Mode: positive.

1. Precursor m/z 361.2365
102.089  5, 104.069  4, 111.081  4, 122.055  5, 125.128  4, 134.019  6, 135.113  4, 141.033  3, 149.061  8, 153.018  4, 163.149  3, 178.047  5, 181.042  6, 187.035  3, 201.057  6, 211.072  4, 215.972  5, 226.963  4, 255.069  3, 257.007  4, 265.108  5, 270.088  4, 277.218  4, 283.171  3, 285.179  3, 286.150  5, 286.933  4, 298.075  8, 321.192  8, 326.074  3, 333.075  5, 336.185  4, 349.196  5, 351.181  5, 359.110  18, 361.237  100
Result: Best ion formula, uncertain: C20H34NaO4+. A better scan would help confirm this. It comes off at 457 s.

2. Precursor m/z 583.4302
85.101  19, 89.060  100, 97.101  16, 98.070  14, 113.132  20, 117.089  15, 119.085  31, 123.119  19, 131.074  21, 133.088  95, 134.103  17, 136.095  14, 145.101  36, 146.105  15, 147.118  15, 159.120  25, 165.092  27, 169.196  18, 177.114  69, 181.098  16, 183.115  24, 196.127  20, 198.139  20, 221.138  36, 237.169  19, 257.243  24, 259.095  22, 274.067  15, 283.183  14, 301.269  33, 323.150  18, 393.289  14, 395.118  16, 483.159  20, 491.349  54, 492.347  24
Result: Fragments with one fitting formula: 145.101 C11H13+, 119.085 C9H11+, 97.101 C7H13+, 89.060 C4H9O2+, 85.101 C6H13+. Possible markers: 89.060 (polyethylene glycol unit). It comes off at 498 s.

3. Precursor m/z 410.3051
81.069  7 [C6H9+], 93.068  11, 97.100  5, 107.079  8, 117.071  5, 119.086  7 [C9H11+], 121.064  100 [C8H9O+], 122.069  23, 123.116  8 [C9H15+], 133.100  13, 135.115  16, 149.137  5, 150.093  8, 152.107  54 [C9H14NO+], 160.124  5, 175.149  8, 177.152  5, 178.091  6, 199.055  5, 221.152  6, 248.167  4, 251.066  9, 259.211  17, 271.246  7, 286.082  5, 288.188  5, 295.112  5, 300.104  6, 330.245  12, 344.252  5, 364.974  4, 387.072  4, 391.330  5, 401.137  5, 408.266  7, 410.306  55 [C27H40NO2+ precursor]
Result: Ion C27H40NO2+, likely [M+H]+ of C27H39NO2; structure open. It comes off at 541 s.

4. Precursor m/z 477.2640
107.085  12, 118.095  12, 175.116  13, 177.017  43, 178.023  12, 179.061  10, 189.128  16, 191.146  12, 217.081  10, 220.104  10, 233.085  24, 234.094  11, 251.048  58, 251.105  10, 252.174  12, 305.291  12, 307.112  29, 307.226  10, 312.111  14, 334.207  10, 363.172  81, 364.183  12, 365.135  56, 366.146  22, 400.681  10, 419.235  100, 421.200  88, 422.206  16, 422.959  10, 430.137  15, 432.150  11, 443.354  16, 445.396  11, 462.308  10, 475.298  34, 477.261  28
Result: Ion formula C30H37O5+; adduct and structure open. A better scan would help confirm this. It comes off at 558 s.

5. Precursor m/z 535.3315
139.073  4, 146.108  5, 153.011  6 [C6H5N2OS+], 163.074  5, 179.087  5, 181.089  12 [C7H17O3S+], 184.116  11 [C10H18NS+], 190.133  5, 195.026  5 [C13H7S+], 196.112  30, 213.186  4, 217.124  5, 220.107  5 [C11H14N3O2+], 235.134  4, 237.151  7, 242.873  7, 252.117  5 [C12H18N3OS+], 252.175  100 [C18H22N+], 253.178  25, 264.136  7, 281.080  18, 282.115  5 [C14H20NO3S+], 299.087  8, 305.217  5, 307.262  4, 352.253  5, 413.046  5, 419.218  6, 436.204  4, 477.363  6, 479.362  5, 493.351  5, 515.335  6, 532.377  7, 533.382  5, 533.473  4
Result: Best ion formula, uncertain: C28H47N4O4S+. It comes off at 592 s.

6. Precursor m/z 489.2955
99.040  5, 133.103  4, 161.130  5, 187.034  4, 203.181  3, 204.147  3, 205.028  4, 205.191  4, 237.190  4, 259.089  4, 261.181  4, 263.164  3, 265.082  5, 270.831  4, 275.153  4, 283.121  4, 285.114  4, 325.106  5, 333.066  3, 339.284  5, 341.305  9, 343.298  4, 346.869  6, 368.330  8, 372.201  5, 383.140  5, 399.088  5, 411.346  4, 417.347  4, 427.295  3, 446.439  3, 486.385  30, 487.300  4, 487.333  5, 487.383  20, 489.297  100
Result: Best ion formula, uncertain: C27H41N2O6+. A better scan would help confirm this. It comes off at 630 s.

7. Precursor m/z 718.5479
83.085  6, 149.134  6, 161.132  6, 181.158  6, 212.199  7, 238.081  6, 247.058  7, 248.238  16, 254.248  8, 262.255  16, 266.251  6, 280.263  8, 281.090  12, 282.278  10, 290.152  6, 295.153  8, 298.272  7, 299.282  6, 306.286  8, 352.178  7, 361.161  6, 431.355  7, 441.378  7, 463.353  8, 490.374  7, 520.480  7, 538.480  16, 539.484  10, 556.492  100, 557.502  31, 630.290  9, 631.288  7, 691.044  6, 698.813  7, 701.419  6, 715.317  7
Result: Fragments with one fitting formula: 161.132 C12H17+, 83.085 C6H11+. It comes off at 640 s.

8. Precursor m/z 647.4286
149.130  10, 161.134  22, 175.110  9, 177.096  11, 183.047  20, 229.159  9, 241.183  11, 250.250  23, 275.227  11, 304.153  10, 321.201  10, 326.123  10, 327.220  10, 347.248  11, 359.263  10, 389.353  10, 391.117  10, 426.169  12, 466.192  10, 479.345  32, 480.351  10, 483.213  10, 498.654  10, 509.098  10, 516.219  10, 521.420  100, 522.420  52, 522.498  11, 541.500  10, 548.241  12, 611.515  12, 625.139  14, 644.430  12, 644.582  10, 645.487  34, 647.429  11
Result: Best ion formula, uncertain: C34H64O9P+. A better scan would help confirm this. It comes off at 653 s.

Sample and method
Species: Citrus sinensis
Acquired on: maXis 4G
Preparation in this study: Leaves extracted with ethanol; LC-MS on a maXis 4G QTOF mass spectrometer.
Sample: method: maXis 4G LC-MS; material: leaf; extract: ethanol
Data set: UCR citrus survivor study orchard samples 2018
